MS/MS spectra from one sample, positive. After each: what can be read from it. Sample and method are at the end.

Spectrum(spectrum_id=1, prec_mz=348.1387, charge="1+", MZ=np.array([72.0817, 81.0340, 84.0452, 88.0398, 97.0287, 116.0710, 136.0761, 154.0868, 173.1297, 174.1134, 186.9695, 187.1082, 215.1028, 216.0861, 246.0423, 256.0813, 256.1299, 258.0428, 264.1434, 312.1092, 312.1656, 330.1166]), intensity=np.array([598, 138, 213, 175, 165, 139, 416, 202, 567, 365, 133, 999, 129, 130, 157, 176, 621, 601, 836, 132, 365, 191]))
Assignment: Small ions: 154.0868 C8H12NO2+, 136.0761 C8H10NO+, 116.0710 C5H10NO2+, 97.0287 C5H5O2+, 88.0398 C3H6NO2+, 84.0452 C4H6NO+, 81.0340 C5H5O+, 72.0817 C4H10N+. Possible markers: 136.0761 (tyrosine immonium), 84.0452 (glutamate or glutamine fragment). No confident formula. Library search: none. Observed at 4.5 min.

Spectrum(spectrum_id=2, prec_mz=284.1120, charge="1+", MZ=np.array([70.0659, 81.0342, 84.0451, 87.0447, 97.0289, 110.0716, 121.0651, 122.0686, 137.0601, 152.0572, 165.0556, 178.0724, 178.0873, 187.1079, 216.0451, 224.0932, 238.1095, 241.0830, 242.1156, 266.1033, 266.1396, 284.1142]), intensity=np.array([379, 100, 269, 97, 94, 73, 145, 69, 64, 423, 109, 74, 63, 188, 54, 100, 423, 58, 177, 243, 118, 999]), label=["C4H8N+", "C5H5O+", "C4H6NO+", "C4H7O2+", "C5H5O2+", "", "C8H9O+", "", "C8H9O2+", "", "C9H9O3+", "C6H12NO5+", "C10H12NO2+", "", "", "C11H14NO4+ (C2H4O2 lost)", "C12H16NO4+ (CH2O2 lost)", "", "C12H18O5+•", "C13H16NO5+ (H2O lost)", "", "C13H18NO6+ precursor"])
Assignment: Likely formula C13H17NO6 ([M+H]+, ion C13H18NO6+). Class: Carboxylic acids and derivatives. Estimated probability 0.95. Observed at 4.1 min.
Structure candidates for C13H17NO6 [M+H]+, most likely first: CC(O)C(NC(Cc1ccc(O)cc1)C(=O)O)C(=O)O, p=0.11; other, p=0.89

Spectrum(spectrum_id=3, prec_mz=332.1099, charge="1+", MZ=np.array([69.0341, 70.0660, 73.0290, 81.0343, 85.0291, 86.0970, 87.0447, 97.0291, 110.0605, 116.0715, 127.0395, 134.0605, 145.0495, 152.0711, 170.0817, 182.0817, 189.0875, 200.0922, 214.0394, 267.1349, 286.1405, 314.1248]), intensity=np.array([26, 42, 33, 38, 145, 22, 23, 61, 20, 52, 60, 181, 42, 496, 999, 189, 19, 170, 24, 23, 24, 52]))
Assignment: Small ions: 170.0817 C8H12NO3+, 152.0711 C8H10NO2+, 127.0395 C6H7O3+, 116.0715 C5H10NO2+, 97.0291 C5H5O2+, 85.0291 C4H5O2+. No confident formula. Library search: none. Observed at 4.5 min.

Spectrum(spectrum_id=4, prec_mz=337.1607, charge="1+", MZ=np.array([56.0500, 70.0655, 84.0446, 84.0809, 85.0286, 86.0969, 97.0284, 98.0609, 110.0720, 130.0491, 154.0869, 156.0774, 162.0548, 164.1063, 190.0543, 207.1117, 253.1188, 268.0594, 273.1364, 291.1455, 301.1339, 319.1343]), intensity=np.array([128, 186, 164, 147, 118, 103, 146, 377, 529, 177, 999, 372, 149, 136, 242, 132, 767, 107, 410, 371, 174, 273]), label=["C3H6N+", "C4H8N+", "C4H6NO+", "C5H10N+", "C4H5O2+", "C5H12N+", "C5H5O2+", "C5H8NO+", "", "", "C8H12NO2+", "", "C9H8NO2+", "", "", "", "C12H17N2O4+ (CH8O4 lost)", "", "", "", "", ""])
Assignment: Likely formula C13H24N2O8 ([M+H]+, ion C13H25N2O8+). Estimated probability 0.83. Observed at 4.6 min.

Spectrum(spectrum_id=5, prec_mz=229.1186, charge="1+", MZ=np.array([85.0291, 86.0607, 86.0971, 88.1127, 97.0290, 98.0606, 98.0970, 99.0446, 100.1127, 110.0969, 127.0393, 128.1073, 142.0866, 170.1178, 174.0765, 182.0814, 193.0615, 194.0816, 211.0726, 212.0932, 212.1285, 229.1219]), intensity=np.array([171, 271, 955, 151, 205, 271, 999, 111, 120, 113, 159, 534, 232, 303, 107, 163, 134, 365, 112, 182, 547, 153]), label=["C4H5O2+", "C4H8NO+", "C5H12N+", "C5H14N+", "C5H5O2+", "C5H8NO+", "C6H12N+", "C5H7O2+", "C6H14N+", "C7H12N+", "C6H7O3+", "C7H14NO+", "C7H12NO2+ (C3H5NO2 lost)", "C9H16NO2+ (CHNO2 lost)", "C7H12NO4+ (C3H5N lost)", "C9H12NO3+ (CH5NO lost)", "", "C10H12NO3+ (H2O + NH3 lost)", "", "C10H14NO4+ (NH3 lost)", "", "C10H17N2O4+ precursor"])
Assignment: Tentative composition C10H17N2O4+. Estimated probability 0.82. Observed at 4.4 min.

Spectrum(spectrum_id=6, prec_mz=317.1700, charge="1+", MZ=np.array([70.0660, 72.0816, 81.0341, 84.0451, 84.0816, 85.0485, 86.0969, 97.0291, 102.0556, 129.1028, 130.0504, 142.0867, 143.1184, 148.0609, 171.1132, 197.0970, 239.1032, 253.1185, 263.1397, 271.1301, 281.1505, 299.1267]), intensity=np.array([115, 426, 94, 212, 118, 89, 90, 185, 145, 192, 136, 432, 999, 303, 197, 113, 102, 157, 98, 411, 198, 154]), label=["C4H8N+", "C4H10N+", "C5H5O+", "C4H6NO+", "C5H10N+", "", "C5H12N+", "C5H5O2+", "C4H8NO2+", "C6H13N2O+", "C5H8NO3+", "C7H12NO2+", "C7H15N2O+", "C5H10NO4+", "C8H15N2O2+", "", "C11H15N2O4+ (C3H10O2 lost)", "C12H17N2O4+ (C2H8O2 lost)", "C14H19N2O3+ (3 H2O lost)", "C12H19N2O5+ (C2H6O lost)", "C14H21N2O4+ (2 H2O lost)", ""])
Assignment: Tentative composition C14H25N2O6+. Another ion of the same compound would help confirm this. Estimated probability 0.74. Observed at 4.1 min.

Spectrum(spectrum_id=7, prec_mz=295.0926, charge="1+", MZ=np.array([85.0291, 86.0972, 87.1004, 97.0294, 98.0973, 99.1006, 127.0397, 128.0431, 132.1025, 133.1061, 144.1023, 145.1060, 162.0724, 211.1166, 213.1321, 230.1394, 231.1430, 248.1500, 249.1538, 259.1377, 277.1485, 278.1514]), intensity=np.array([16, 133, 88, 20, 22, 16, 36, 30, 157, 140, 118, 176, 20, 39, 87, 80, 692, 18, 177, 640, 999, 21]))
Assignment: Small ions: 132.1025 C6H14NO2+, 86.0972 C5H12N+. No confident formula. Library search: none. Observed at 4.1 min.

Spectrum(spectrum_id=8, prec_mz=292.1391, charge="1+", MZ=np.array([70.0659, 72.0817, 81.0343, 84.0453, 85.0290, 86.0608, 86.0971, 88.0399, 97.0292, 111.0447, 112.0760, 127.0391, 130.0504, 143.1179, 172.0609, 196.0974, 214.1075, 230.1031, 244.1189, 246.1351, 256.1216, 274.1296]), intensity=np.array([184, 99, 149, 146, 123, 151, 123, 107, 195, 111, 101, 98, 336, 104, 121, 216, 670, 107, 159, 153, 202, 999]), label=["C4H8N+", "C4H10N+", "C5H5O+", "C4H6NO+", "C4H5O2+", "C4H8NO+", "C5H12N+", "C3H6NO2+", "C5H5O2+", "C6H7O2+", "C6H10NO+", "C6H7O3+", "C5H8NO3+", "", "C7H10NO4+", "C10H14NO3+ (C2H8O4 lost)", "C10H16NO4+ (C2H6O3 lost)", "C10H16NO5+ (C2H6O2 lost)", "C11H18NO5+ (CH4O2 lost)", "C11H20NO5+ (CH2O2 lost)", "", "C12H20NO6+ (H2O lost)"])
Assignment: Likely formula C12H21NO7 ([M+H]+, ion C12H22NO7+). Estimated probability 0.73. Observed at 4.2 min.

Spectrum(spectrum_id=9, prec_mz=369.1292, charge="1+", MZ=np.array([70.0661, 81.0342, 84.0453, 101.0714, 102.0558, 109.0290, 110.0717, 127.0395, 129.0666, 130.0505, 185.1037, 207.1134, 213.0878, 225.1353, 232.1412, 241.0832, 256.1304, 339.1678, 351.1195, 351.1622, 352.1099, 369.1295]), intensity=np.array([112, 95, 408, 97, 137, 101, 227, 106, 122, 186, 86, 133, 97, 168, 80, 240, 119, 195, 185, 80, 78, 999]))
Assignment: Mass differences fit H2O to 351.1195. Small ions: 130.0505 C5H8NO3+, 129.0666 C5H9N2O2+, 127.0395 C6H7O3+, 110.0717 C5H8N3+, 109.0290 C6H5O2+, 102.0558 C4H8NO2+, 101.0714 C4H9N2O+, 84.0453 C4H6NO+, 81.0342 C5H5O+, 70.0661 C4H8N+. Possible markers: 110.0717 (histidine immonium), 84.0453 (glutamate or glutamine fragment), 70.0661 (proline immonium). No confident formula. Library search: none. Observed at 4.3 min.

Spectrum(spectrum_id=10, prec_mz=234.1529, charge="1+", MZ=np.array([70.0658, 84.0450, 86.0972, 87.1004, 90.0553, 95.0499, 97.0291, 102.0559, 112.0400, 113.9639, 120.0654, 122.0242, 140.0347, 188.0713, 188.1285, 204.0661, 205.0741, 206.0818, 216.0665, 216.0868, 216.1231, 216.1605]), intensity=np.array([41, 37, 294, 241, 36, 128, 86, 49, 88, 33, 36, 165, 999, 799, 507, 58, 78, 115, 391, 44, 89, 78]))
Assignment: Small ions: 86.0972 C5H12N+. Possible markers: 86.0972 (leucine or isoleucine immonium). No confident formula. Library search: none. Observed at 4.1 min.

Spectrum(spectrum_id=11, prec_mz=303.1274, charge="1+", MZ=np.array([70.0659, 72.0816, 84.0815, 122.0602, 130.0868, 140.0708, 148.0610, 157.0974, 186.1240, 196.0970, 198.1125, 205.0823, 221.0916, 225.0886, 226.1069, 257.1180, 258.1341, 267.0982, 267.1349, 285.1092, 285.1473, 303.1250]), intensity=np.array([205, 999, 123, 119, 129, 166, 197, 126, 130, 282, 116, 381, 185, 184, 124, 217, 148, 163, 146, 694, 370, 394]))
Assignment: Small ions: 84.0815 C5H10N+, 72.0816 C4H10N+, 70.0659 C4H8N+. Possible markers: 70.0659 (proline immonium). No confident formula. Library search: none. Observed at 4.4 min.

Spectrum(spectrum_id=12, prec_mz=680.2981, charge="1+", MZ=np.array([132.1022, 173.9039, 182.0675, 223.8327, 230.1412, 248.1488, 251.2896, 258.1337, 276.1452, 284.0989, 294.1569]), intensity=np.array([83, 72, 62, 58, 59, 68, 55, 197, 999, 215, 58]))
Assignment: Small ions: 132.1022 C6H14NO2+. No confident formula. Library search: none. Observed at 4.4 min.

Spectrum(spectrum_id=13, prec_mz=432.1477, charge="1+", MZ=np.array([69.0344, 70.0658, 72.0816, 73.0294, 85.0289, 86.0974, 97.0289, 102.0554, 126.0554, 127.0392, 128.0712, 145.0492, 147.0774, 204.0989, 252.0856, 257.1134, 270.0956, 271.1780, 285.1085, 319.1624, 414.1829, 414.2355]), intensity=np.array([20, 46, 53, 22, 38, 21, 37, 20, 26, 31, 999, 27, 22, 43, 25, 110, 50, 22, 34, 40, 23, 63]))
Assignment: Small ions: 128.0712 C6H10NO2+, 72.0816 C4H10N+. No confident formula. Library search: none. Observed at 4.2 min.

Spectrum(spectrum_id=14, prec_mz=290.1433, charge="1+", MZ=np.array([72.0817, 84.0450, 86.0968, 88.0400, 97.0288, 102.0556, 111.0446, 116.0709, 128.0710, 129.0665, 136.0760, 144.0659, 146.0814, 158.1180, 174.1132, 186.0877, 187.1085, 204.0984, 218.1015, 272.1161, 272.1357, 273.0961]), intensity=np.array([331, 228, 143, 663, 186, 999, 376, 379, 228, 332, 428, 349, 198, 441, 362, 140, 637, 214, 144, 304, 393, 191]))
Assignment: Small ions: 174.1132 C8H16NO3+, 158.1180 C8H16NO2+, 146.0814 C6H12NO3+, 144.0659 C6H10NO3+, 128.0710 C6H10NO2+, 116.0709 C5H10NO2+, 111.0446 C6H7O2+, 102.0556 C4H8NO2+, 97.0288 C5H5O2+, 88.0400 C3H6NO2+, 86.0968 C5H12N+, 84.0450 C4H6NO+, 72.0817 C4H10N+. Possible markers: 84.0450 (glutamate or glutamine fragment). No confident formula. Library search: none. Observed at 4.4 min.

Spectrum(spectrum_id=15, prec_mz=202.1073, charge="1+", MZ=np.array([69.0343, 81.0343, 84.0452, 86.0609, 86.0974, 88.0764, 114.0555, 124.0764, 124.0958, 128.0711, 130.0084, 142.0504, 148.0186, 156.0660, 156.1023, 161.0030, 179.0134, 184.0611, 184.0975, 184.1167, 184.1342, 202.1082]), intensity=np.array([52, 44, 171, 38, 39, 48, 72, 56, 90, 64, 71, 263, 40, 999, 142, 93, 49, 335, 228, 184, 214, 623]), label=["C4H5O+", "C5H5O+", "C4H6NO+", "", "", "C4H10NO+", "C5H8NO2+ (C4H8O2 lost)", "C7H10NO+ (C2H6O3 lost)", "", "C6H10NO2+ (C3H6O2 lost)", "", "C6H8NO3+ (C3H8O lost)", "", "C7H10NO3+ (C2H6O lost)", "C8H14NO2+ (CH2O2 lost)", "", "", "", "C9H14NO3+ (H2O lost)", "", "", "C9H16NO4+ precursor"])
Assignment: Likely formula C9H15NO4 ([M+H]+, ion C9H16NO4+). Class: Carboxylic acids and derivatives. Estimated probability 0.75. Observed at 4.6 min.

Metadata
Source given for the study: cereal vinegar sediment (food)
Mass spectrometer: Q Exactive HF-X
Extract: 80% methanol
Method: positive mode, HSS T3, Q Exactive HF-X
Material: cereal vinegar sediment
Project: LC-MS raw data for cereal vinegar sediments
